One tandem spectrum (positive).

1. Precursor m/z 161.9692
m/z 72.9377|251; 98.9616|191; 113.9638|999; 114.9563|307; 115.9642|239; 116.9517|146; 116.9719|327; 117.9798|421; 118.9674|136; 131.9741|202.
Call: Reads as inorganic or metal-containing ion. Retention time: 8.3 min.

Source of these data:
Source: Homo sapiens
Acquired on: Q Exactive
Study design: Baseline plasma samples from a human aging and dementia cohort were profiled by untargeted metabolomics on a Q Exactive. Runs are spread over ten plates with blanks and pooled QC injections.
Material: blood plasma
Title: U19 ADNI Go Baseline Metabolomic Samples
Keywords: plasma
